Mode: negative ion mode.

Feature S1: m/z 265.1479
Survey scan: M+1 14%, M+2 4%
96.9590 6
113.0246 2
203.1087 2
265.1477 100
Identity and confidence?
Tentative composition C12H25O4S-. Elutes at 21.7 min. CE 25.

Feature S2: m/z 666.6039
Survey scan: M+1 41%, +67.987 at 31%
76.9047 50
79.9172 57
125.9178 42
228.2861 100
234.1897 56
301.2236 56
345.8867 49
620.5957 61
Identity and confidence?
Tentative composition C41H80NO5-. Some main peaks are unassigned, so the spectrum may be mixed. Elutes at 21.7 min. CE 25.

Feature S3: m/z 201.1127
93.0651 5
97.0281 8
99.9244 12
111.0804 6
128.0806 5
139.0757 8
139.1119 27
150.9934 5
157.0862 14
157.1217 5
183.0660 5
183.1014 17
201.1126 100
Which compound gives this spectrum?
Tentative composition C10H17O4-. This scan alone may not settle the call. The spectrum may be mixed. Elutes at 21.8 min. CE 25.

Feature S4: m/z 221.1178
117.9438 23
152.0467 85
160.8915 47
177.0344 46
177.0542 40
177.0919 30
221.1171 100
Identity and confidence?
Tentative composition C13H17O3-. This scan alone may not settle the call. The spectrum may be mixed. Elutes at 21.8 min. CE 25.

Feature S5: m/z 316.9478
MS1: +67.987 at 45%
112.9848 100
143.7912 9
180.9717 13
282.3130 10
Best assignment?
Likely inorganic or metal-containing ion. This scan alone may not settle the call. (p = 0.78). Elutes at 21.8 min. CE 25.

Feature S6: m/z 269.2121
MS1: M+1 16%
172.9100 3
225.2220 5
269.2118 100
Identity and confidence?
Ion formula C16H29O3-; adduct and structure open. This scan alone may not settle the call. (p = 0.95). Elutes at 21.8 min. CE 25.
Peak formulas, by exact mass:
  225.2220 C15H29O- loss of CO2
  269.2118 C16H29O3- precursor

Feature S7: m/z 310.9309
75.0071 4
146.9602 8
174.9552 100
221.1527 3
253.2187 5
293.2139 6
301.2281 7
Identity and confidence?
Likely inorganic or metal-containing ion. (p = 0.80) The spectrum may be mixed. Elutes at 21.8 min. CE 25.

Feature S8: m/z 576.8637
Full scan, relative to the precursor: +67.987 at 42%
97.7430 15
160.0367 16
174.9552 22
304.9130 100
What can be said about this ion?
Likely inorganic or metal-containing ion. This scan alone may not settle the call. (p = 0.78). Elutes at 21.8 min. CE 25.

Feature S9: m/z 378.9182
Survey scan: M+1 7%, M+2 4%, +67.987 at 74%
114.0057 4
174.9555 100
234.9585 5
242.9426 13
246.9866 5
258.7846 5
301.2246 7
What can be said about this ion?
Likely inorganic or metal-containing ion. This scan alone may not settle the call. (p = 0.78). Elutes at 21.9 min. CE 25.

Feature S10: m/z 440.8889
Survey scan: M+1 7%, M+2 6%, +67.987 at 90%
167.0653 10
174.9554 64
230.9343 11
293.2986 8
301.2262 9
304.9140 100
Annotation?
Likely inorganic or metal-containing ion. This scan alone may not settle the call. (p = 0.78). Elutes at 21.9 min. CE 25.

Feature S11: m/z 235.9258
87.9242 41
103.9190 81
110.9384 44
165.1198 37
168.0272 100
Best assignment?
Likely inorganic or metal-containing ion. This scan alone may not settle the call. (p = 0.78). Elutes at 21.9 min. CE 25.

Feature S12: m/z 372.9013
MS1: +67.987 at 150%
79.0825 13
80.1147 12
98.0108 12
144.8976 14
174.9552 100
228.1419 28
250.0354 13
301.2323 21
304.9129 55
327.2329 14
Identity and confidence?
Likely inorganic or metal-containing ion. (p = 0.80). Elutes at 21.9 min. CE 25.

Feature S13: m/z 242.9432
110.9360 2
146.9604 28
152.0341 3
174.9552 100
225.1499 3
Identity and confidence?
Likely inorganic or metal-containing ion. This scan alone may not settle the call. (p = 0.78) The spectrum may be mixed. Elutes at 21.9 min. CE 25.

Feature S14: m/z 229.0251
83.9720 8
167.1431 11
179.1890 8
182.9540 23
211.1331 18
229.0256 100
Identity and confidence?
Likely inorganic or metal-containing ion. This scan alone may not settle the call. (p = 0.78) The spectrum may be mixed. Elutes at 21.9 min. CE 25.

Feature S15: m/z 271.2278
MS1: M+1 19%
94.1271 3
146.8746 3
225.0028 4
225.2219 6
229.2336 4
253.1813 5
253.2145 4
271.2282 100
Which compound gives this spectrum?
Tentative composition C16H31O3-. Elutes at 21.9 min. CE 25.

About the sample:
Instrument: Thermo Q Exactive Plus Orbitrap
Study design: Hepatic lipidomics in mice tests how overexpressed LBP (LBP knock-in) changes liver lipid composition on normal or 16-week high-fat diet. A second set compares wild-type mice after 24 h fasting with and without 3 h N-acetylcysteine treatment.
This injection: method: negative mode, reversed phase C18; run type: pooled QC; material: Liver; chromatography: Reversed phase; ACQUITY UPLC CSH C18 (100 x 2.1mm,1.7um)
Dataset: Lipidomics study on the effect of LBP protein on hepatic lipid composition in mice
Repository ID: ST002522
